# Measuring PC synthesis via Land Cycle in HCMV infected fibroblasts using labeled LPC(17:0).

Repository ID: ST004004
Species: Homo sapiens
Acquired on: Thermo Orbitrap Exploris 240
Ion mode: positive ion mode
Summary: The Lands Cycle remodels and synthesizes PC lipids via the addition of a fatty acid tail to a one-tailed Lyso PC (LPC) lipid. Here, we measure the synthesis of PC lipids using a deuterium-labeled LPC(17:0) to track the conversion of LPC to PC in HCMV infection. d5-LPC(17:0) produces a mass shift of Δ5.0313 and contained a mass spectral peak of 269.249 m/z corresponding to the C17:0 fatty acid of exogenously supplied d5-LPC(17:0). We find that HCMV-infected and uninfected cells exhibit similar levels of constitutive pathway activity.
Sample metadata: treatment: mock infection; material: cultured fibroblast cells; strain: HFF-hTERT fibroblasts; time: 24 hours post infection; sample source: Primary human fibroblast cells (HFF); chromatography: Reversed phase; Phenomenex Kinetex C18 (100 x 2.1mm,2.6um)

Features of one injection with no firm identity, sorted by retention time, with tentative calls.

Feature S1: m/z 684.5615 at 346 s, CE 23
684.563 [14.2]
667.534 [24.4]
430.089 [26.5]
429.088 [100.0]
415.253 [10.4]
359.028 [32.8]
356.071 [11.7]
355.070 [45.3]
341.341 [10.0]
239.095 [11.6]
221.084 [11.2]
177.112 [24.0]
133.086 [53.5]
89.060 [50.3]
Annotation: Reads as siloxane background ion. The spectrum may be mixed.

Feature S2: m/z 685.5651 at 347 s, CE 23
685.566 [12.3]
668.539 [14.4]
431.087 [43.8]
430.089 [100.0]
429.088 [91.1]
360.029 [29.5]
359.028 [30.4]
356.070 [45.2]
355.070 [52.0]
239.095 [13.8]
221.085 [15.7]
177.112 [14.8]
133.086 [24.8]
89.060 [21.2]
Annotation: Reads as siloxane background ion. The spectrum may be mixed.

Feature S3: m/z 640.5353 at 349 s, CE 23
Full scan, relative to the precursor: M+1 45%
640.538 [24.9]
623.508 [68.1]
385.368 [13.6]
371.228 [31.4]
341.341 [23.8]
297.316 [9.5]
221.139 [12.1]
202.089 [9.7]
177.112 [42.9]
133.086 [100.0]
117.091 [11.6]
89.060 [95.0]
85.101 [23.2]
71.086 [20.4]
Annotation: Tentatively CCCCCCCCCCCCCCCCCCOCCOCCOCCOCCOCCOCCOCCOCCO or a related isomer (C34H70O9, [M+NH4]+).
Annotated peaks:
71.086 C5H11+
85.101 C6H13+
117.091 C6H13O2+
297.316 C20H41O+
341.341 C22H45O2+
371.228 C16H35O9+
623.508 C34H71O9+
640.538 C34H74NO9+ (precursor)
Possible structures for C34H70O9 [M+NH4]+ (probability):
CCCCCCCCCCCCCCCCCCOCCOCCOCCOCCOCCOCCOCCOCCO, p=0.60
something else, p=0.40

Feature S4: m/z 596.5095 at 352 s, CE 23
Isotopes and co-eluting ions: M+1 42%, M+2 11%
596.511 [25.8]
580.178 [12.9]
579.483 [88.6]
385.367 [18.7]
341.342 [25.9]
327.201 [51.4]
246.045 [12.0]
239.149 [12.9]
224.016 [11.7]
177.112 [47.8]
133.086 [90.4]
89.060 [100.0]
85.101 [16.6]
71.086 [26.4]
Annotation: Tentatively CCCCCCCCCCCCCCCCCCOCCOCCOCCOCCOCCOCCOCCO or a related isomer (C32H66O8, [M+NH4]+).
Annotated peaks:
71.086 C5H11+
85.101 C6H13+
239.149 C10H23O6+
327.201 C14H31O8+
579.483 C32H67O8+
596.511 C32H70NO8+ (precursor)
Possible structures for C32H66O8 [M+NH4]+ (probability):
CCCCCCCCCCCCCCCCCCOCCOCCOCCOCCOCCOCCOCCO, p=0.54
something else, p=0.46

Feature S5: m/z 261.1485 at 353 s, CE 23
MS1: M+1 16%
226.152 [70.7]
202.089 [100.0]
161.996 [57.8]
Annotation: Best ion formula, uncertain: C16H21O3+. Another ion of the same compound would help confirm this.

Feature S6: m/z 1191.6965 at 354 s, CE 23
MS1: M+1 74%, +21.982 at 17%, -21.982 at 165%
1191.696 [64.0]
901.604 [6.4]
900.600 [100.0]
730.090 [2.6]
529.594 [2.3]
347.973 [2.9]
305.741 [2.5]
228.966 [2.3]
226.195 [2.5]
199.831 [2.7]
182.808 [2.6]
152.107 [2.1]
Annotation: Tentatively GM3 t18:0/16:1, CCCCCCCCCC=CCCCCC(=O)NC(COC1OC(CO)C(OC2OC(CO)C(O)C(OC3(C(=O)O)CC(O)C(NC(C)=O)C(C(O)C(O)CO)O3)C2O)C(O)C1O)C(O)C(O)CCCCCCCCCCCCCC or a related isomer (C57H104N2O22, [M+Na]+). This scan alone may not settle the call.
Annotated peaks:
900.600 C46H87NNaO14+
1191.696 C57H104N2NaO22+ (precursor)

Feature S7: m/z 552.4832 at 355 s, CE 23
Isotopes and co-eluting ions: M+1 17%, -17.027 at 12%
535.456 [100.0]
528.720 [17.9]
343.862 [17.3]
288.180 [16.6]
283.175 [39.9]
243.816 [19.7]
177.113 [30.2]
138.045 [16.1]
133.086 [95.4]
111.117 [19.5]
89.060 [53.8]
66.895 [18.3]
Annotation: Likely formula C30H62O7 ([M+NH4]+, ion C30H66NO7+).
Annotated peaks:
111.117 C8H15+
283.175 C12H27O7+
535.456 C30H63O7+
Possible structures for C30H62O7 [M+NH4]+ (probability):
CCCCCCCCCCCCCCCCCCOCCOCCOCCOCCOCCOCCO, p=0.54
something else, p=0.46

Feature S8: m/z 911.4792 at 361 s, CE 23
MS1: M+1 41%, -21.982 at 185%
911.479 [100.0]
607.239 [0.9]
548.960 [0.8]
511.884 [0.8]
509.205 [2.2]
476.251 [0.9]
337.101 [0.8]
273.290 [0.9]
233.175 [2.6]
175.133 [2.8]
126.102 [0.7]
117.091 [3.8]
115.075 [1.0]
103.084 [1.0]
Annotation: No confident formula. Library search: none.
